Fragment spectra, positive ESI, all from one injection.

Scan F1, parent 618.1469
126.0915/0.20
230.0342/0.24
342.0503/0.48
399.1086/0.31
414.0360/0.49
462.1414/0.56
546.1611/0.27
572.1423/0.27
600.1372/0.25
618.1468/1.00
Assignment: Precursor loses H2O to 600.1372, CH2O2 to 572.1423. Small ions: 126.0915 C7H12NO+. Candidate ion formulas, none certain: C20H34N3O15P2+, score 0.13. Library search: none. Observed at 197 s.

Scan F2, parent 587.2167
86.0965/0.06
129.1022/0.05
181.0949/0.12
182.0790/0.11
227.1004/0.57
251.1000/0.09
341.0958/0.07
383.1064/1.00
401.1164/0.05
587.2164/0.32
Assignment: Likely Aerobactin, CC(=O)N(O)CCCCC(NC(=O)CC(O)(CC(=O)NC(CCCCN(O)C(C)=O)C(=O)O)C(=O)O)C(=O)O (C22H36N4O13, [M+Na]+). Observed at 200 s.
Fragment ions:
- 86.0965 = C5H12N+
- 129.1022 = C6H13N2O+
- 181.0949 = C7H14N2NaO2+
- 182.0790 = C7H13NNaO3+
- 227.1004 = C8H16N2NaO4+
- 251.1000 = C10H16N2NaO4+
- 341.0958 = C12H18N2NaO8+
- 383.1064 = C14H20N2NaO9+
- 401.1164 = C14H22N2NaO10+
- 587.2164 = C22H36N4NaO13+ (precursor)
Ranked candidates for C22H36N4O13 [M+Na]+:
- Aerobactin, CC(=O)N(O)CCCCC(NC(=O)CC(O)(CC(=O)NC(CCCCN(O)C(C)=O)C(=O)O)C(=O)O)C(=O)O 73%
- CC(=O)N(O)CCCCC(NC(=O)CC(O)(CC(=O)O)C(=O)NC(CCCCN(O)C(C)=O)C(=O)O)C(=O)O (in silico) 3%
- other 24%

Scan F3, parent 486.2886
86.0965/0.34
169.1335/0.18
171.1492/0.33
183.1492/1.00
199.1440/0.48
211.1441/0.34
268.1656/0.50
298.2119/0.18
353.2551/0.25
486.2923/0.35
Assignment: Small ions: 171.1492 C9H19N2O+, 169.1335 C9H17N2O+, 86.0965 C5H12N+. Often a marker: 86.0965 (leucine or isoleucine immonium); isomers are possible. Formula: undetermined. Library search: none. Observed at 201 s.

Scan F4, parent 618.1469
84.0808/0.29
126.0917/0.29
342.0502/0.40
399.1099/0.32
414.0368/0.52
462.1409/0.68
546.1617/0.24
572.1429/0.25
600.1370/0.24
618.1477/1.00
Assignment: Precursor loses H2O to 600.1370. Small ions: 126.0917 C7H12NO+, 84.0808 C5H10N+. Often a marker: 84.0808 (lysine or pipecolate immonium); isomers are possible. Formula: undetermined. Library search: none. Observed at 203 s.

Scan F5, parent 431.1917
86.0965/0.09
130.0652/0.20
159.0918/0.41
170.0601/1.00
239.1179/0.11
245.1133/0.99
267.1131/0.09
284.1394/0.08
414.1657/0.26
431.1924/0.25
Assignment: [M+H]+ of C21H26N4O6; a weak lead is NC(Cc1c[nH]c2ccccc12)C(=O)N1CCCC1C(=O)NC(CCC(=O)O)C(=O)O or something close to it. Observed at 210 s.
Fragment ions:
- 86.0965 = C5H12N+
- 130.0652 = C9H8N+
- 159.0918 = C10H11N2+
- 170.0601 = C11H8NO+
- 239.1179 = C15H15N2O+
- 245.1133 = C10H17N2O5+
- 267.1131 = C16H15N2O2+
- 284.1394 = C16H18N3O2+
- 414.1657 = C21H24N3O6+
- 431.1924 = C21H27N4O6+ (precursor)
Ranked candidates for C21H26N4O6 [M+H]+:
- NC(Cc1c[nH]c2ccccc12)C(=O)N1CCCC1C(=O)NC(CCC(=O)O)C(=O)O 57%
- other 43%

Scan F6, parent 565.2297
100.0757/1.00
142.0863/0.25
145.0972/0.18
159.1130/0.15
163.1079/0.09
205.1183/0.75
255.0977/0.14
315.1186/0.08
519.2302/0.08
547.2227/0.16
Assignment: Small ions: 163.1079 C6H15N2O3+, 159.1130 C7H15N2O2+, 145.0972 C6H13N2O2+, 142.0863 C7H12NO2+, 100.0757 C5H10NO+. Candidate ion formulas, none certain: C29H33N4O8+, score 0.32. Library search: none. Observed at 211 s.

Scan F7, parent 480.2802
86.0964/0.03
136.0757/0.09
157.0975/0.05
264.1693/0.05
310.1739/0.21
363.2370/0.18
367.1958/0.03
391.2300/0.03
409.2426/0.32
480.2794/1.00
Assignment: Small ions: 157.0975 C7H13N2O2+, 136.0757 C8H10NO+, 86.0964 C5H12N+. Often a marker: 136.0757 (tyrosine immonium); isomers are possible. Formula: undetermined. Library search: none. Observed at 216 s.

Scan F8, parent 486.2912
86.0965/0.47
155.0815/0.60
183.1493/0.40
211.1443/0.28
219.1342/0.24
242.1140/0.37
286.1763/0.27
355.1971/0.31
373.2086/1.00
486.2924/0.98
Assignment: Ion C22H40N5O7+, likely [M+H]+ of C22H39N5O7; structure open. Observed at 216 s.
Fragment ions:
- 86.0965 = C5H12N+
- 155.0815 = C7H11N2O2+
- 183.1493 = C10H19N2O+
- 211.1443 = C11H19N2O2+
- 219.1342 = C9H19N2O4+
- 242.1140 = C10H16N3O4+
- 286.1763 = C13H24N3O4+
- 355.1971 = C16H27N4O5+
- 373.2086 = C16H29N4O6+
- 486.2924 = C22H40N5O7+ (precursor)

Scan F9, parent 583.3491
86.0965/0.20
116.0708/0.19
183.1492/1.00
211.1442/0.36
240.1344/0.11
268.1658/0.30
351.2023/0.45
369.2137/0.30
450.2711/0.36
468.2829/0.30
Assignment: Small ions: 116.0708 C5H10NO2+, 86.0965 C5H12N+. Often a marker: 86.0965 (leucine or isoleucine immonium); isomers are possible. Formula: undetermined. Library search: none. Observed at 217 s.

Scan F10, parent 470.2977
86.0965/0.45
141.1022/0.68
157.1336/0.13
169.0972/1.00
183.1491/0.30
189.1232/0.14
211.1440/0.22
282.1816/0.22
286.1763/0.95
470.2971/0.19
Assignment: Ion C22H40N5O6+, likely [M+H]+ of C22H39N5O6; structure open. Observed at 218 s.
Fragment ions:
- 86.0965 = C5H12N+
- 141.1022 = C7H13N2O+
- 157.1336 = C8H17N2O+
- 169.0972 = C8H13N2O2+
- 183.1491 = C10H19N2O+
- 189.1232 = C8H17N2O3+
- 211.1440 = C11H19N2O2+
- 282.1816 = C14H24N3O3+
- 286.1763 = C13H24N3O4+
- 470.2971 = C22H40N5O6+ (precursor)

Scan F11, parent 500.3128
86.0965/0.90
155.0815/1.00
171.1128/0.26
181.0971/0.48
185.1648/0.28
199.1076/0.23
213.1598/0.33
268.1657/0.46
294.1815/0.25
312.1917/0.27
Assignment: Small ions: 171.1128 C8H15N2O2+, 155.0815 C7H11N2O2+, 86.0965 C5H12N+. Often a marker: 86.0965 (leucine or isoleucine immonium); isomers are possible. Candidate ion formulas, none certain: C28H42N3O5+, score 0.09. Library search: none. Observed at 222 s.

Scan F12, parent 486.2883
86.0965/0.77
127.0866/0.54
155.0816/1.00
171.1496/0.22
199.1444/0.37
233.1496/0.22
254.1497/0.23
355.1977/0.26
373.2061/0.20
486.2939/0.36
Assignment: Small ions: 171.1496 C9H19N2O+, 155.0816 C7H11N2O2+, 127.0866 C6H11N2O+, 86.0965 C5H12N+. Often a marker: 86.0965 (leucine or isoleucine immonium); isomers are possible. Formula: undetermined. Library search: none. Observed at 223 s.

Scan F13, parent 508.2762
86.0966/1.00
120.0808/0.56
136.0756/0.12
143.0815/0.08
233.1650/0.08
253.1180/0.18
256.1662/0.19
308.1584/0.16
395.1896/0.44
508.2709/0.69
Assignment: Small ions: 143.0815 C6H11N2O2+, 136.0756 C8H10NO+, 120.0808 C8H10N+, 86.0966 C5H12N+. Often a marker: 120.0808 (phenylalanine immonium), 86.0966 (leucine or isoleucine immonium); isomers are possible. Formula: undetermined. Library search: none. Observed at 225 s.

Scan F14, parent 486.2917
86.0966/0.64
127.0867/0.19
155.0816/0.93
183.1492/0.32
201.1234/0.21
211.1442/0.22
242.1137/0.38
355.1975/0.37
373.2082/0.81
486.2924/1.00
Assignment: Ion C22H40N5O7+, likely [M+H]+ of C22H39N5O7; structure open. Observed at 226 s.
Fragment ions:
- 86.0966 = C5H12N+
- 127.0867 = C6H11N2O+
- 155.0816 = C7H11N2O2+
- 183.1492 = C10H19N2O+
- 201.1234 = C9H17N2O3+
- 211.1442 = C11H19N2O2+
- 242.1137 = C10H16N3O4+
- 355.1975 = C16H27N4O5+
- 373.2082 = C16H29N4O6+
- 486.2924 = C22H40N5O7+ (precursor)

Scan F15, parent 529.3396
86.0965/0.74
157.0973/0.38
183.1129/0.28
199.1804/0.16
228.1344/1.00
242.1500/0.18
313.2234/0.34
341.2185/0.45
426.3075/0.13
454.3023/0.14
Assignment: Small ions: 157.0973 C7H13N2O2+, 86.0965 C5H12N+. Often a marker: 86.0965 (leucine or isoleucine immonium); isomers are possible. Formula: undetermined. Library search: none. Observed at 227 s.

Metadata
Sample origin: Escherichia coli
Acquired on: Q Exactive
Preparation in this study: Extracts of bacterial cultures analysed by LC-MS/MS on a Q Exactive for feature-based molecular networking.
Strain: Nissle
Dataset: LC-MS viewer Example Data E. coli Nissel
